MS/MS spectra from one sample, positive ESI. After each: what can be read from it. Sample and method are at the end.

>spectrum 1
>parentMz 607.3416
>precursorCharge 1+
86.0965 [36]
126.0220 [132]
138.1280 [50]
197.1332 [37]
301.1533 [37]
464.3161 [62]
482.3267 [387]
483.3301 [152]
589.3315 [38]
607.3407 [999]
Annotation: Low-mass fragments fit 138.1280 C9H16N+, 86.0965 C5H12N+. Formula candidates: C32H51N2O7S+, score 0.08. RT = 3.4 min

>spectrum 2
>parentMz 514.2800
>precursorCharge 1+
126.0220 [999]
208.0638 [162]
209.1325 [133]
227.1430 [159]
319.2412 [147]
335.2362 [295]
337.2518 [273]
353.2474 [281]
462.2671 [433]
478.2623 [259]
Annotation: Fragments: 478.2623 C26H40NO5S+, 353.2474 C24H33O2+, 337.2518 C24H33O+, 335.2362 C24H31O+, 208.0638 C7H14NO4S+, 126.0220 C2H8NO3S+. Ion C26H44NO7S+, likely [M+H]+ of C26H43NO7S; structure open. Likely class: Steroids and steroid derivatives. RT = 3.3 min.
Ranked candidates for C26H43NO7S [M+H]+: 0.54 7-oxo-taurodeoxycholate, CC(CCC(=O)NCCS(=O)(=O)O)C1CCC2C3C(=O)CC4CC(O)CCC4(C)C3CC(O)C12C; 0.46 something else

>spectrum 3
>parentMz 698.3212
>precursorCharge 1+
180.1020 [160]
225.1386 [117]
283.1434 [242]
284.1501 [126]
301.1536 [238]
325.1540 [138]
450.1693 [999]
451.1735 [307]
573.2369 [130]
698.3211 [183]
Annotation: Main product ions: 573.2369 C28H37N4O7S+, 450.1693 C21H28N3O6S+, 180.1020 C10H14NO2+. Ion C35H48N5O8S+, likely [M+H]+ of C35H47N5O8S; structure open. Likely class: Tetrapyrroles and derivatives. RT = 3.2 min

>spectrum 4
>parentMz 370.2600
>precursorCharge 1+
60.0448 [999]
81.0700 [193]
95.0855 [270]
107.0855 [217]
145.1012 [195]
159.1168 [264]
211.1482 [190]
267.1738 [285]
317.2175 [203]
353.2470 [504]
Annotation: Composition C20H36NO5+; not identified further. A better scan would help confirm this. RT = 3.3 min

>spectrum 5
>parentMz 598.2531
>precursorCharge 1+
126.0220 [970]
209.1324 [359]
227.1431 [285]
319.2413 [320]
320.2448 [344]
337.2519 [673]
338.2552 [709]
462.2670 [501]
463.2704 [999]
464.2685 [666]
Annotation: No annotation. RT = 3.4 min

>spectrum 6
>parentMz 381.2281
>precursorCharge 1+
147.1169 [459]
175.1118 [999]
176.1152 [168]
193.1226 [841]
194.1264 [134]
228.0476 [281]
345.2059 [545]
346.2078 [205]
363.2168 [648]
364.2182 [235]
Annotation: Neutral losses: H2O to 363.2168, 2 H2O to 345.2059. Ion C21H33O6+, likely [M+H]+ of C21H32O6; structure open. RT = 3.2 min

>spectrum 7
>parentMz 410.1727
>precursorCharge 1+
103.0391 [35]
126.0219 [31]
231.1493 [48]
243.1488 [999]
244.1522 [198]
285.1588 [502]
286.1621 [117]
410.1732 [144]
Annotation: Ion formula probably C19H28N3O5S+. RT = 3.2 min

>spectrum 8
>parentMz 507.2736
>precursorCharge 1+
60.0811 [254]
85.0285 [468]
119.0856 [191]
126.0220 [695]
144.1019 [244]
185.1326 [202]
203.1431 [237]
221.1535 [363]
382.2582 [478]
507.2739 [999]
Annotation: Peaks explained: 382.2582 C21H36NO5+, 126.0220 C2H8NO3S+. Ion C23H43N2O8S+, likely [M+H]+ of C23H42N2O8S; structure open. RT = 3.2 min.
Ranked candidates for C23H42N2O8S [M+H]+: 0.11 C[N+](C)(C)CC(CC(=O)[O-])OC(=O)CCCCCCCC=CCCCC(=O)NCCS(=O)(=O)O (in silico); 0.89 something else

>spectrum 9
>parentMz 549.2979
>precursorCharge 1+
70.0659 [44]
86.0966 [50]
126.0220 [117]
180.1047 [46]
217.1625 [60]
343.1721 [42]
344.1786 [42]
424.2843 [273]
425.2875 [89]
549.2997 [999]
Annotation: Low-mass fragments fit 86.0966 C5H12N+, 70.0659 C4H8N+. Possible markers: 86.0966 (leucine or isoleucine immonium), 70.0659 (proline immonium). RT = 3.2 min

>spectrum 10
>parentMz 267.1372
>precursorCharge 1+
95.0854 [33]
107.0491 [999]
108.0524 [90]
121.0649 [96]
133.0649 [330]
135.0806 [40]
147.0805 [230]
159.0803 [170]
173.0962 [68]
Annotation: Assigned ions: 159.0803 C11H11O+, 147.0805 C10H11O+, 133.0649 C9H9O+, 107.0491 C7H7O+. Ion C18H19O2+, likely [M+H]+ of C18H18O2; structure open. RT = 3.2 min.
Ranked candidates for C18H18O2 [M+H]+: 0.08 4b,5,6,10b,11,12-hexahydrochrysene-2,8-diol, Oc1ccc2c(c1)CCC1c3ccc(O)cc3CCC21; 0.05 Oc1ccc2c(c1)CCC1(C2)Cc2ccc(O)cc2C1; 0.04 Oc1ccc2c(c1)CC1(CC2)Cc2ccc(O)cc2C1; 0.83 something else

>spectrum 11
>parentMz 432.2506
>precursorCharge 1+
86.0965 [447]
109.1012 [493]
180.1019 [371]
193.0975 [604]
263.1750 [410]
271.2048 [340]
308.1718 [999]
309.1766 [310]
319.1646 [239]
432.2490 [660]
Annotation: Low-mass fragments fit 109.1012 C8H13+, 86.0965 C5H12N+. Possible markers: 86.0965 (leucine or isoleucine immonium). RT = 3.2 min

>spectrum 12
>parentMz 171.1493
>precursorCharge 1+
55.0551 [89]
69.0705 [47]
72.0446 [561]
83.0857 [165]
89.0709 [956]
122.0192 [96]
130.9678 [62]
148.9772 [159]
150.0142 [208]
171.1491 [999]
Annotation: [M+H]+ of C9H18N2O; best candidate, uncertain: 3-Cyclohexyl-1,1-dimethylurea, CN(C)C(=O)NC1CCCCC1. RT = 3.4 min.
Ranked candidates for C9H18N2O [M+H]+: 0.62 3-Cyclohexyl-1,1-dimethylurea, CN(C)C(=O)NC1CCCCC1; 0.38 something else

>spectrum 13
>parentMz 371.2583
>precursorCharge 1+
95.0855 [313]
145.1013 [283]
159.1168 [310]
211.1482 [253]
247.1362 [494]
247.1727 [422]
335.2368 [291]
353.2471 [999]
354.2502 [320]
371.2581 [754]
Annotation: Neutral losses: H2O to 353.2471, 2 H2O to 335.2368. Low-mass fragments fit 159.1168 C12H15+, 145.1013 C11H13+, 95.0855 C7H11+. RT = 3.1 min

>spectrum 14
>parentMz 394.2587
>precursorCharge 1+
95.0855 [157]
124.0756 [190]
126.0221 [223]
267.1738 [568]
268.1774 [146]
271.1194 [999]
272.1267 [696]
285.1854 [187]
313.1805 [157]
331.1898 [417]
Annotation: Ion C22H36NO5+, likely [M+NH4]+ of C22H32O5; structure open. RT = 3.3 min

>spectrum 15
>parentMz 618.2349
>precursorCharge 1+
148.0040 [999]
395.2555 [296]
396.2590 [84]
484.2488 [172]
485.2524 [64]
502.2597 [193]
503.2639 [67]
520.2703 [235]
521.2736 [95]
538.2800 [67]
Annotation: Peaks explained: 538.2800 C26H45NNaO7S+, 520.2703 C26H43NNaO6S+. [M+Na]+ of C26H45NO10S2; a weak lead is 3-Sulfocholyltaurine, CC(CCC(=O)NCCS(=O)(=O)O)C1CCC2C3C(O)CC4CC(OS(=O)(=O)O)CCC4(C)C3CC(O)C12C or something close to it. Likely class: Steroids and steroid derivatives. RT = 3.2 min.
Ranked candidates for C26H45NO10S2 [M+Na]+: 0.14 3-Sulfocholyltaurine, CC(CCC(=O)NCCS(=O)(=O)O)C1CCC2C3C(O)CC4CC(OS(=O)(=O)O)CCC4(C)C3CC(O)C12C; 0.09 CC(CCC(=O)NCCS(=O)(=O)O)C1CCC2C3C(OS(=O)(=O)O)CC4CC(O)CCC4(C)C3CC(O)C12C; 0.07 CC(CCC(=O)NCCS(=O)(=O)O)C1CCC2C3C(OS(=O)(=O)O)C(O)C4CC(O)CCC4(C)C3CCC12C; 0.70 something else

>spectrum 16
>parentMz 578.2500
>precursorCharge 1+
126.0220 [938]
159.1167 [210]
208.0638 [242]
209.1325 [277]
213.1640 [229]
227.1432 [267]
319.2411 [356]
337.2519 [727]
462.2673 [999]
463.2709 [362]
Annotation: Assigned ions: 462.2673 C22H40NO9+, 126.0220 C2H8NO3S+. [M+H-H2O]+ of C26H45NO10S2; a weak lead is 3-Sulfocholyltaurine, CC(CCC(=O)NCCS(=O)(=O)O)C1CCC2C3C(O)CC4CC(OS(=O)(=O)O)CCC4(C)C3CC(O)C12C or something close to it. Likely class: Steroids and steroid derivatives. RT = 3.2 min.
Ranked candidates: 0.20 3-Sulfocholyltaurine, CC(CCC(=O)NCCS(=O)(=O)O)C1CCC2C3C(O)CC4CC(OS(=O)(=O)O)CCC4(C)C3CC(O)C12C as [M+H-H2O]+; 0.07 CC(CCC(=O)NCCS(=O)(=O)O)C1CCC2C3C(OS(=O)(=O)O)CC4CC(O)CCC4(C)C3CC(O)C12C as [M+H-H2O]+; 0.06 CC(CCC(=O)NCCS(=O)(=O)O)C1CCC2C3C(O)C=C4CC(OS(=O)(=O)O)CCC4(C)C3CCC12C as [M+H]+; 0.67 something else

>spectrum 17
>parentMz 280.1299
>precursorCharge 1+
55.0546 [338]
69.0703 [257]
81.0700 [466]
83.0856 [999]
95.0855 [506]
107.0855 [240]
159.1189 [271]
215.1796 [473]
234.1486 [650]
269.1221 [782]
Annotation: Low-mass fragments fit 107.0855 C8H11+, 95.0855 C7H11+, 83.0856 C6H11+, 81.0700 C6H9+, 69.0703 C5H9+, 55.0546 C4H7+. RT = 3.4 min

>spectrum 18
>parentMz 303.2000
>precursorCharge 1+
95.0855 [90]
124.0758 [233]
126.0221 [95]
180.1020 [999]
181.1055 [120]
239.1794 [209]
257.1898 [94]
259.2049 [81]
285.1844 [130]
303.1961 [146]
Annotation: Low-mass fragments fit 95.0855 C7H11+. RT = 3.3 min

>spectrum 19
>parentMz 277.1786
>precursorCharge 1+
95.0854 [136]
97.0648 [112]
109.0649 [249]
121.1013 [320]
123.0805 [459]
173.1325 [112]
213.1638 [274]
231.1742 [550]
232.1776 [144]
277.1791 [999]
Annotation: Neutral losses: CH2O2 to 231.1742, CH2O2 + H2O to 213.1638. [M+H]+ of C17H24O3; best candidate, uncertain: 13-Keto-8(14)-Podocarpen-18-oic acid, CC1(C(=O)O)CCCC2(C)C3CCC(=O)C=C3CCC12. RT = 3.3 min.
Ranked candidates for C17H24O3 [M+H]+: 0.61 13-Keto-8(14)-Podocarpen-18-oic acid, CC1(C(=O)O)CCCC2(C)C3CCC(=O)C=C3CCC12; 0.04 CC1(C(=O)O)CCC2C(CCC3=CC(=O)CCC32C)C1; 0.03 CC(C)=C1CC(C)(C(=O)O)C23CCCC12CC(=O)CC3; 0.32 something else

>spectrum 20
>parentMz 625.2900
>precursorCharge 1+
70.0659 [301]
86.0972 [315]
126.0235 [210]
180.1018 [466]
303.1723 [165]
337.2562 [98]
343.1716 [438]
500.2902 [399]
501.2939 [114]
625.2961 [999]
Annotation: Low-mass fragments fit 86.0972 C5H12N+, 70.0659 C4H8N+. Possible markers: 86.0972 (leucine or isoleucine immonium), 70.0659 (proline immonium). RT = 3.2 min

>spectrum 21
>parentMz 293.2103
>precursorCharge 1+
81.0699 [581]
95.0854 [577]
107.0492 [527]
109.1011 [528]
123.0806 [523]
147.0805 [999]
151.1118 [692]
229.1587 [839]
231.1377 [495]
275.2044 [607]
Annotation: Ion C18H29O3+, likely [M+H]+ of C18H28O3; structure open. RT = 3.1 min

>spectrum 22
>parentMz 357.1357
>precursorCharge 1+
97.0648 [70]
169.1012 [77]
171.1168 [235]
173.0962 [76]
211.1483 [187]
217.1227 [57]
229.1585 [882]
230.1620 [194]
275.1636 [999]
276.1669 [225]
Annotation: Low-mass fragments fit 171.1168 C13H15+, 169.1012 C13H13+. RT = 3.1 min

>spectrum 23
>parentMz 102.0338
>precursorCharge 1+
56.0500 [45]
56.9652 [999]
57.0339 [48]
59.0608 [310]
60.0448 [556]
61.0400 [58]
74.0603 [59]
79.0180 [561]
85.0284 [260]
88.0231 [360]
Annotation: Unassigned. RT = 3.2 min

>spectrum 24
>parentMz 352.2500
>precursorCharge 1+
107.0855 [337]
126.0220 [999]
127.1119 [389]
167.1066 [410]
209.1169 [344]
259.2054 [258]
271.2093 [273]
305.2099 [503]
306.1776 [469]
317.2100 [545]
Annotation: Ion C20H34NO4+, likely [M+NH4]+ of C20H30O4; structure open. A better scan would help confirm this. RT = 3.3 min.
Ranked candidates for C20H30O4 [M+NH4]+: 0.11 9,13-Epidioxy-8(14)-abieten-18-oic acid, CC(C)C12C=C3CCC4C(C)(C(=O)O)CCCC4(C)C3(CC1)OO2; 0.89 something else

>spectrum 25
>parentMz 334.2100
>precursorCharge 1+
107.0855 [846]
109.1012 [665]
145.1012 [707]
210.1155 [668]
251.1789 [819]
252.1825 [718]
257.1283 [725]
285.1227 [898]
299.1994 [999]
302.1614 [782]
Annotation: Ion formula probably C20H29O4+. What was isolated is the M+1 isotope of that ion. RT = 3.2 min

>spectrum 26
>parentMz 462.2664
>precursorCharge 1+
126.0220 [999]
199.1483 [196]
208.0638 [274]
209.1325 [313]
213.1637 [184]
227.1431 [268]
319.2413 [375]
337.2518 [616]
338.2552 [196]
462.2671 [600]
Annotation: Fragments: 337.2518 C24H33O+, 126.0220 C2H8NO3S+. Ion formula probably C26H40NO4S+. RT = 3.3 min

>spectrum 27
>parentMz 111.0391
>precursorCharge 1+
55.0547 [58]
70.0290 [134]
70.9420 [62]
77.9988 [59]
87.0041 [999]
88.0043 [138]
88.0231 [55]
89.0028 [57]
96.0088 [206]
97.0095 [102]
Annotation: Not annotated. RT = 3.2 min

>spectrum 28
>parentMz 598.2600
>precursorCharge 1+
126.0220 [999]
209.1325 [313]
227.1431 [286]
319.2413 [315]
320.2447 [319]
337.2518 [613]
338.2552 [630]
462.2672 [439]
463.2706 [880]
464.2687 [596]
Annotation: [M+H]+ of C26H45NO10S2; a weak lead is 3-Sulfocholyltaurine, CC(CCC(=O)NCCS(=O)(=O)O)C1CCC2C3C(O)CC4CC(OS(=O)(=O)O)CCC4(C)C3CC(O)C12C or something close to it. Likely class: Steroids and steroid derivatives. What was isolated is the M+2 isotope of that ion. RT = 3.2 min

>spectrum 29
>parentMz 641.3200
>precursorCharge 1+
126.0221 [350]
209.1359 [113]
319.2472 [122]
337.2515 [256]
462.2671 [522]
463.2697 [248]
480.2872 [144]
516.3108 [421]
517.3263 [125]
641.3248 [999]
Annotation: No confident match or formula. RT = 3.3 min

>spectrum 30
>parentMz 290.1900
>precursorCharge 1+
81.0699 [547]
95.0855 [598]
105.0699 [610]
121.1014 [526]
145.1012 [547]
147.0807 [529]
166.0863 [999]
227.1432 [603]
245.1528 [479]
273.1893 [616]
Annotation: Low-mass fragments fit 145.1012 C11H13+, 121.1014 C9H13+, 105.0699 C8H9+, 95.0855 C7H11+, 81.0699 C6H9+. RT = 3.1 min

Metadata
Sample origin: Mus musculus
MS platform: Q Exactive
Study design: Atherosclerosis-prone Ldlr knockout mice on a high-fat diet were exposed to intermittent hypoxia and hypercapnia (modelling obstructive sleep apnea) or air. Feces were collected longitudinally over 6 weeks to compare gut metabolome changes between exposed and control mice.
Run details: health: obstructive sleep apnea model; time: age 14 weeks; medium: high-fat diet; genotype: Ldlr knockout; method: RPLC positive mode Q Exactive; treatment: intermittent hypoxia and hypercapnia; material: feces
Project: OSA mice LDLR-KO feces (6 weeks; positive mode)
